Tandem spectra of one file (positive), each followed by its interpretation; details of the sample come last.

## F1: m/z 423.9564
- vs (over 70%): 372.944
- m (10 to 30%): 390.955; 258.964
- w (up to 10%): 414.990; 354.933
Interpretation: Reads as inorganic or metal-containing ion. tR 103 s.

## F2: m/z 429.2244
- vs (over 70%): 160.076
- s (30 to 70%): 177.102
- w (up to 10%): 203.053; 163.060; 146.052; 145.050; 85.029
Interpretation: By mass alone: 85.029 C4H5O2+. Ranked ion formulas (unconfirmed): C20H33N2O8+, score 0.11. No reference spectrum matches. tR 139 s.

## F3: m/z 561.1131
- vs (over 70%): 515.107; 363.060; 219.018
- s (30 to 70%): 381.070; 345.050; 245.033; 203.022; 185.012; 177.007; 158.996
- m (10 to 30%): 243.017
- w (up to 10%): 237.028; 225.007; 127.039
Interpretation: Neutral losses: CH2O2 to 515.107. No formula scored well. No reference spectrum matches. tR 225 s.

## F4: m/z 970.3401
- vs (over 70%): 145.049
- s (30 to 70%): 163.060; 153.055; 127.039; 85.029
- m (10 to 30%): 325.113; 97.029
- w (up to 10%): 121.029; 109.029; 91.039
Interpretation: Likely formula C40H56O26 ([M+NH4]+, ion C40H60NO26+). tR 224 s.
Annotated peaks: m/z 325.113 C12H21O10+; m/z 163.060 C6H11O5+; m/z 153.055 C8H9O3+; m/z 145.049 C6H9O4+; m/z 121.029 C7H5O2+; m/z 97.029 C5H5O2+; m/z 91.039 C3H7O3+; m/z 85.029 C4H5O2+

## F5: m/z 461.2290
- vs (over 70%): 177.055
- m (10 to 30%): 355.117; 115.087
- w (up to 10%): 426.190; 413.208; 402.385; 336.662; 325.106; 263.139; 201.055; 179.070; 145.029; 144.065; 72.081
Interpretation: Tentative composition C24H33N2O7+. Another ion of the same compound would help confirm this. tR 123 s.
Annotated peaks: m/z 426.190 C24H28NO6+ loss of H2O + NH3; m/z 413.208 C23H29N2O5+ loss of CH4O2; m/z 263.139 C14H19N2O3+; m/z 201.055 C12H9O3+; m/z 179.070 C10H11O3+; m/z 177.055 C10H9O3+; m/z 145.029 C9H5O2+; m/z 144.065 C6H10NO3+; m/z 115.087 C5H11N2O+; m/z 72.081 C4H10N+

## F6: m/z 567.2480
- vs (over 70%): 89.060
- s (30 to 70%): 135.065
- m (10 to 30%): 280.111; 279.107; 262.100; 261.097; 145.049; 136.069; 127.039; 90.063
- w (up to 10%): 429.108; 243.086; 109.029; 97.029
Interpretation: Likely formula C24H36O14 ([M+NH4]+, ion C24H40NO14+). The selected precursor is its M+1 isotope peak. tR 244 s.

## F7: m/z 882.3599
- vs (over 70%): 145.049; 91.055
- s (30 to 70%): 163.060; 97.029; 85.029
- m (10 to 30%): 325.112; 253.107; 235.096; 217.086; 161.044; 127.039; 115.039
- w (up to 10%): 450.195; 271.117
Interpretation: Tentative composition C38H60NO22+. tR 209 s.
Annotated peaks: m/z 325.112 C12H21O10+; m/z 271.117 C13H19O6+; m/z 253.107 C13H17O5+; m/z 235.096 C13H15O4+; m/z 217.086 C13H13O3+; m/z 163.060 C6H11O5+; m/z 161.044 C6H9O5+; m/z 145.049 C6H9O4+; m/z 115.039 C5H7O3+; m/z 97.029 C5H5O2+; m/z 91.055 C7H7+; m/z 85.029 C4H5O2+

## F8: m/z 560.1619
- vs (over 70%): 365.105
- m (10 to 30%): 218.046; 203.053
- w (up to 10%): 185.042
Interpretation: Ranked ion formulas (unconfirmed): C24H34NO10S2+, score 0.60. If C24H34NO10S2+: peaks explained: 218.046 C11H8NO4+, 203.053 C12H11OS+, 185.042 C12H9S+. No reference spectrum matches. tR 114 s.

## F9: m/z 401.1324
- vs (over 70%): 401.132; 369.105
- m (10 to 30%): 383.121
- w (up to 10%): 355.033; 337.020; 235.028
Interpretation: Neutral losses: CH4O to 369.105. Ranked ion formulas (unconfirmed): C18H22N2NaO7+, score 0.51. The first would be C18H22N2O7 as [M+Na]+. If C18H22N2NaO7+: fragments: 383.121 C18H20N2NaO6+, 369.105 C17H18N2NaO6+. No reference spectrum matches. tR 185 s.

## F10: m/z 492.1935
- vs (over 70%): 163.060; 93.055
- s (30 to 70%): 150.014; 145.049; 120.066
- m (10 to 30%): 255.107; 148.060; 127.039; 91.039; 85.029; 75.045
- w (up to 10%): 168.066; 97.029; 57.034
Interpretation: Composition C17H34NO15+; not identified further. Likely class: Organooxygen compounds. This scan alone may not settle the call. tR 111 s.
Annotated peaks: m/z 255.107 C9H19O8+; m/z 168.066 C8H10NO3+; m/z 163.060 C6H11O5+; m/z 145.049 C6H9O4+; m/z 97.029 C5H5O2+; m/z 93.055 C3H9O3+; m/z 91.039 C3H7O3+; m/z 85.029 C4H5O2+; m/z 75.045 C3H7O2+; m/z 57.034 C3H5O+

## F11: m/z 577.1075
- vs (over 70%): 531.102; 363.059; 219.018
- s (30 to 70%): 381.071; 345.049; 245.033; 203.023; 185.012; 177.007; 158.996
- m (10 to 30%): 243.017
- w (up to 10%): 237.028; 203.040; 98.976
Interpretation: Neutral losses: CH2O2 to 531.102. Ranked ion formulas (unconfirmed): C22H26ClN2O14+, score 0.14. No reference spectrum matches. tR 168 s.

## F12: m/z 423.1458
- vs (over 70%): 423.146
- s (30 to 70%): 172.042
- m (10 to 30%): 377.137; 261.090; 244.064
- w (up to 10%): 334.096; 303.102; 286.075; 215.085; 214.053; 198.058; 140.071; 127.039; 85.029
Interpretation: Likely formula C16H26N2O9S ([M+H]+, ion C16H27N2O9S+). tR 137 s.
Annotated peaks: m/z 423.146 C16H27N2O9S+ precursor; m/z 377.137 C15H25N2O7S+ loss of CH2O2; m/z 334.096 C13H20NO7S+ loss of C3H7NO2; m/z 303.102 C12H19N2O5S+; m/z 286.075 C12H16NO5S+; m/z 261.090 C10H17N2O4S+; m/z 244.064 C10H14NO4S+; m/z 215.085 C9H15N2O2S+; m/z 172.042 C7H10NO2S+; m/z 140.071 C7H10NO2+; m/z 85.029 C4H5O2+

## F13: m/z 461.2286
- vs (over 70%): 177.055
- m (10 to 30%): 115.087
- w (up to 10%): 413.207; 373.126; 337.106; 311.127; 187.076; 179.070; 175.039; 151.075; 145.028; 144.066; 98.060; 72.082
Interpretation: Likely formula C24H32N2O7 ([M+H]+, ion C24H33N2O7+). This scan alone may not settle the call. tR 215 s.
Annotated peaks: m/z 413.207 C23H29N2O5+ loss of CH4O2; m/z 179.070 C10H11O3+; m/z 177.055 C10H9O3+; m/z 175.039 C10H7O3+; m/z 145.028 C9H5O2+; m/z 144.066 C6H10NO3+; m/z 115.087 C5H11N2O+; m/z 98.060 C5H8NO+

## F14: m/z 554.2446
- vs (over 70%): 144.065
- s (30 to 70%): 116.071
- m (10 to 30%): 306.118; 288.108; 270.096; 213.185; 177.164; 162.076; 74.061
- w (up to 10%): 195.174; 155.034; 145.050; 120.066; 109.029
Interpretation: Tentative composition C23H40NO14+. tR 224 s.
Annotated peaks: m/z 306.118 C12H20NO8+; m/z 288.108 C12H18NO7+; m/z 270.096 C12H16NO6+; m/z 213.185 C13H25O2+; m/z 195.174 C13H23O+; m/z 177.164 C13H21+; m/z 162.076 C6H12NO4+; m/z 155.034 C7H7O4+; m/z 145.050 C6H9O4+; m/z 144.065 C6H10NO3+; m/z 120.066 C4H10NO3+; m/z 116.071 C5H10NO2+; m/z 109.029 C6H5O2+; m/z 74.061 C3H8NO+

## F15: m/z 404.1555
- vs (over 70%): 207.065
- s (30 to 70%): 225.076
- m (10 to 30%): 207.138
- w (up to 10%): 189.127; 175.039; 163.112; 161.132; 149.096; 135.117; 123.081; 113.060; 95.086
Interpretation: Tentatively Sinapic acid O-glucoside, COc1cc(C=CC(=O)O)cc(OC)c1OC1OC(CO)C(O)C(O)C1O or a related isomer (C17H22O10, [M+NH4]+). Likely class: Organooxygen compounds. tR 236 s.
Annotated peaks: m/z 225.076 C11H13O5+; m/z 207.138 C13H19O2+; m/z 207.065 C11H11O4+; m/z 189.127 C13H17O+; m/z 175.039 C10H7O3+; m/z 149.096 C10H13O+; m/z 123.081 C8H11O+; m/z 113.060 C6H9O2+; m/z 95.086 C7H11+
Candidates for C17H22O10 [M+NH4]+, with the chance of each: Sinapic acid O-glucoside, COc1cc(C=CC(=O)O)cc(OC)c1OC1OC(CO)C(O)C(O)C1O 44%; Sinapoylhexoside, COc1cc(C=CC(=O)OC2OC(CO)C(O)C(O)C2O)cc(OC)c1O 40%; none of these 16%

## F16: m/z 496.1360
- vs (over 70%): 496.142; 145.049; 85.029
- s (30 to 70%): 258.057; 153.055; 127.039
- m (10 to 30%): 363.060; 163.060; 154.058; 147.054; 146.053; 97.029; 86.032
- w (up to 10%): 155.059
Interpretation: By mass alone: 97.029 C5H5O2+, 85.029 C4H5O2+. No formula scored well. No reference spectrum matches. tR 224 s.

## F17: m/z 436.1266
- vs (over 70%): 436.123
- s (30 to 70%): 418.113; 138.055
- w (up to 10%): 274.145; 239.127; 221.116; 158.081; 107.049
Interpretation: Ranked ion formulas (unconfirmed): C15H27NNaO10S+, score 0.08. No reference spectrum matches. tR 116 s.

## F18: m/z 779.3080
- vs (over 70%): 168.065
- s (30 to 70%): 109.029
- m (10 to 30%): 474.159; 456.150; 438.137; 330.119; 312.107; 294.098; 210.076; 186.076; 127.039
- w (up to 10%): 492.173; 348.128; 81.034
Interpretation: By mass alone: 109.029 C6H5O2+, 81.034 C5H5O+. No formula scored well. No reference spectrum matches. tR 242 s.

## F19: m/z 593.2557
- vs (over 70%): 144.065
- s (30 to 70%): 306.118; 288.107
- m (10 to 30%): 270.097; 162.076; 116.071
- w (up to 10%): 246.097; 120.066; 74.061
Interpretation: Tentative composition C25H41N2O14+. Another ion of the same compound would help confirm this. tR 233 s.
Annotated peaks: m/z 306.118 C12H20NO8+; m/z 288.107 C12H18NO7+; m/z 270.097 C12H16NO6+; m/z 162.076 C6H12NO4+; m/z 144.065 C6H10NO3+; m/z 120.066 C4H10NO3+; m/z 116.071 C5H10NO2+; m/z 74.061 C3H8NO+

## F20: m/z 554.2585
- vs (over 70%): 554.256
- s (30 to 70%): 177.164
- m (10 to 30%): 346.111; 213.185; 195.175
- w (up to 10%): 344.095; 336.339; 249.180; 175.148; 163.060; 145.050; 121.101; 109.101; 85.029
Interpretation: By mass alone: 121.101 C9H13+, 85.029 C4H5O2+. Ranked ion formulas (unconfirmed): C31H40NO6S+, score 0.14. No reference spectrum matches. tR 239 s.

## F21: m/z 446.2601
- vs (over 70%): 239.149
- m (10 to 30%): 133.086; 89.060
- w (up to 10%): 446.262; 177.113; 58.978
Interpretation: By mass alone: 89.060 C4H9O2+. Possible markers: 89.060 (polyethylene glycol unit). Ranked ion formulas (unconfirmed): C18H40NO11+, score 0.36. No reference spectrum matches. tR 159 s.

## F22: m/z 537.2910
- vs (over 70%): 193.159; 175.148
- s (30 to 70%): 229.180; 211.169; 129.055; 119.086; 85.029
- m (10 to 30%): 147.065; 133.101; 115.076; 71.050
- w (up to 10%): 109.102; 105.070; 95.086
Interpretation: Likely formula C25H44O12 ([M+H]+, ion C25H45O12+). tR 194 s.
Annotated peaks: m/z 229.180 C13H25O3+; m/z 211.169 C13H23O2+; m/z 193.159 C13H21O+; m/z 175.148 C13H19+; m/z 147.065 C6H11O4+; m/z 133.101 C10H13+; m/z 129.055 C6H9O3+; m/z 119.086 C9H11+; m/z 115.076 C6H11O2+; m/z 109.102 C8H13+; m/z 105.070 C8H9+; m/z 95.086 C7H11+; m/z 85.029 C4H5O2+; m/z 71.050 C4H7O+

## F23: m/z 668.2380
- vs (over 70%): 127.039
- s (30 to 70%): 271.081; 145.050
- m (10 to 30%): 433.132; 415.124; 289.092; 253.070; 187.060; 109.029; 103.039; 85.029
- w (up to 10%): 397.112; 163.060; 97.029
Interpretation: Tentative composition C27H42NO18+. tR 242 s.
Annotated peaks: m/z 415.124 C18H23O11+; m/z 397.112 C18H21O10+; m/z 289.092 C12H17O8+; m/z 271.081 C12H15O7+; m/z 253.070 C12H13O6+; m/z 187.060 C8H11O5+; m/z 163.060 C6H11O5+; m/z 145.050 C6H9O4+; m/z 109.029 C6H5O2+; m/z 103.039 C4H7O3+; m/z 97.029 C5H5O2+; m/z 85.029 C4H5O2+

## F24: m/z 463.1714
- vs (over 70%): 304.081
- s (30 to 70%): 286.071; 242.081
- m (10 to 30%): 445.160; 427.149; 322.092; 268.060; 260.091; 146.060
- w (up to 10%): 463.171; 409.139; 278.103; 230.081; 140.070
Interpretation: Tentative composition C22H27N2O9+. tR 232 s.
Annotated peaks: m/z 463.171 C22H27N2O9+ precursor; m/z 445.160 C22H25N2O8+ loss of H2O; m/z 427.149 C22H23N2O7+ loss of 2 H2O; m/z 322.092 C15H16NO7+; m/z 304.081 C15H14NO6+; m/z 286.071 C15H12NO5+; m/z 278.103 C14H16NO5+; m/z 268.060 C15H10NO4+; m/z 260.091 C14H14NO4+; m/z 242.081 C14H12NO3+; m/z 146.060 C9H8NO+; m/z 140.070 C7H10NO2+

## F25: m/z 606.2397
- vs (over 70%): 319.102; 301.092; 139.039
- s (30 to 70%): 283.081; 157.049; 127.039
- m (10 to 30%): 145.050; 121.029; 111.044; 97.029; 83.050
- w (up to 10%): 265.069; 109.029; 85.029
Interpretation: Tentative composition C26H40NO15+. tR 217 s.
Annotated peaks: m/z 319.102 C13H19O9+; m/z 301.092 C13H17O8+; m/z 283.081 C13H15O7+; m/z 157.049 C7H9O4+; m/z 145.050 C6H9O4+; m/z 139.039 C7H7O3+; m/z 121.029 C7H5O2+; m/z 111.044 C6H7O2+; m/z 109.029 C6H5O2+; m/z 97.029 C5H5O2+; m/z 85.029 C4H5O2+; m/z 83.050 C5H7O+

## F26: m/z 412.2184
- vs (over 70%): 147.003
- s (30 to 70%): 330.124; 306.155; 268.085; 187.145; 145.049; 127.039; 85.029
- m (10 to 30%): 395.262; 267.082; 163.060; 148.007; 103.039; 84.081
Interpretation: Tentative composition C17H34NO10+. This scan alone may not settle the call. tR 214 s.

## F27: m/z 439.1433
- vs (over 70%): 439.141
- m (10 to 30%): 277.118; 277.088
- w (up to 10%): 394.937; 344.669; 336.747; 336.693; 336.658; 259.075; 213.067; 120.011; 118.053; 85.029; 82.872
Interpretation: By mass alone: 85.029 C4H5O2+. Ranked ion formulas (unconfirmed): C22H23N4O4S+, score 0.29. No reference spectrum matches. tR 115 s.

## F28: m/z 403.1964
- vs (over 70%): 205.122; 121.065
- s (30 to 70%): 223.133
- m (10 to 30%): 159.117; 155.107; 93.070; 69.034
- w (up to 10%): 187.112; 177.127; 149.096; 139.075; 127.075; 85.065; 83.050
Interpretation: Likely formula C19H30O9 ([M+H]+, ion C19H31O9+). tR 205 s.
Annotated peaks: m/z 223.133 C13H19O3+; m/z 205.122 C13H17O2+; m/z 187.112 C13H15O+; m/z 177.127 C12H17O+; m/z 159.117 C12H15+; m/z 155.107 C9H15O2+; m/z 139.075 C8H11O2+; m/z 127.075 C7H11O2+; m/z 121.065 C8H9O+; m/z 93.070 C7H9+; m/z 83.050 C5H7O+; m/z 69.034 C4H5O+

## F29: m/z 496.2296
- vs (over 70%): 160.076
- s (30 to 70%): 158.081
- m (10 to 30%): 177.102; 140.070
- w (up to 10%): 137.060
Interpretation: Ranked ion formulas (unconfirmed): C23H34N3O9+, score 0.22. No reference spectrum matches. tR 138 s.

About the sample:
Species: Chamaedorea metallica
Mass spectrometer: Orbitrap Fusion
This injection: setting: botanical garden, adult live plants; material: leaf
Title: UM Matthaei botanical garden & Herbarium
Keywords: Plant peptides
